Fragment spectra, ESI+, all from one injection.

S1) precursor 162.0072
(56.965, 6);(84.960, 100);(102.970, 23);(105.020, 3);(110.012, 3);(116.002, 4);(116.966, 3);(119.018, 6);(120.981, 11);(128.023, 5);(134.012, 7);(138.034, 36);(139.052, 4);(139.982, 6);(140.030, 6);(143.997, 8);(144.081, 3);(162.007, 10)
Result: Reads as metal adduct ion. Retention 209 s.

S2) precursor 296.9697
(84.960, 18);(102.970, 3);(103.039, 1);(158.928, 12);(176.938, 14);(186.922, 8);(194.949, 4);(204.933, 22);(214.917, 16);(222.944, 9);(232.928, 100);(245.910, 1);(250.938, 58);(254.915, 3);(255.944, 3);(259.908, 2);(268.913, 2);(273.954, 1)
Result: Reads as inorganic or metal-containing ion. Retention 210 s.

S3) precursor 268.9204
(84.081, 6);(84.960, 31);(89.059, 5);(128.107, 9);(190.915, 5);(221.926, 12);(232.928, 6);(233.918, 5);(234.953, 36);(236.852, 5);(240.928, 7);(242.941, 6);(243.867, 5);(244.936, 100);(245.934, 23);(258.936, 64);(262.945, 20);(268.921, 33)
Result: Reads as inorganic or metal-containing ion. Retention 210 s.

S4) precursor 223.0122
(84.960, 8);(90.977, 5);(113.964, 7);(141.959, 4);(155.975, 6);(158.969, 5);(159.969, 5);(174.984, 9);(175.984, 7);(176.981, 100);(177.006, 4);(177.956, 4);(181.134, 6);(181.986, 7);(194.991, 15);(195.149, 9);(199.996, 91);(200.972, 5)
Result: Reads as inorganic or metal-containing ion. A better scan would help confirm this. Retention 212 s.

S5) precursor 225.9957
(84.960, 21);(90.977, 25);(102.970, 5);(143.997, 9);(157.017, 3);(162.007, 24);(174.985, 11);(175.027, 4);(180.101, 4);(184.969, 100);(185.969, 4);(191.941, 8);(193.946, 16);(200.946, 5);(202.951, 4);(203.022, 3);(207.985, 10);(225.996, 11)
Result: Reads as inorganic or metal-containing ion. Retention 212 s.

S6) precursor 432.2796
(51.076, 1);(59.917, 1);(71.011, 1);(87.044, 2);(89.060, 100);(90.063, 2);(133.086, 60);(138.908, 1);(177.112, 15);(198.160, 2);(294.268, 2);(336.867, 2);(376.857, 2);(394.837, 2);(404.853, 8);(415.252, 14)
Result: Likely Nonaethylene glycol, OCCOCCOCCOCCOCCOCCOCCOCCOCCO (C18H38O10, [M+NH4]+). Class: Organooxygen compounds. Retention 212 s.
Candidates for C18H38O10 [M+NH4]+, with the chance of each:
- Nonaethylene glycol, OCCOCCOCCOCCOCCOCCOCCOCCOCCO, p=0.87
- not listed, p=0.13
Assigned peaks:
- 89.060 C4H9O2+ from *CCOCCO
- 133.086 C6H13O3+ from *CCOCCOCCO
- 177.112 C8H17O4+ from *CCOCCOCCOCCO
- 415.252 C18H39O10+ (loss of NH3)

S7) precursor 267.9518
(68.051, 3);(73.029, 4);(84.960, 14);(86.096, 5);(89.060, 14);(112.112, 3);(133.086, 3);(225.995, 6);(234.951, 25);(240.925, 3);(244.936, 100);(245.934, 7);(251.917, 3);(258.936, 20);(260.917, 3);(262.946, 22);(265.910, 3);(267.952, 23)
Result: Reads as inorganic or metal-containing ion. Retention 213 s.

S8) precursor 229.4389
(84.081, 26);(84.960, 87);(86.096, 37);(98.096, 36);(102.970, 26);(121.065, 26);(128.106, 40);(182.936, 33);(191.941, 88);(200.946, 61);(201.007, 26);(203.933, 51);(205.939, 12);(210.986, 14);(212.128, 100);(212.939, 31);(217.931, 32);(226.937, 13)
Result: No formula scored well. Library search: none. Retention 213 s.

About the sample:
Instrument: Q Exactive
Study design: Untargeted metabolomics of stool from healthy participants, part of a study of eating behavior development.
Method: C18 RP-UHPLC, Q Exactive, positive mode
Run type: blank
Study: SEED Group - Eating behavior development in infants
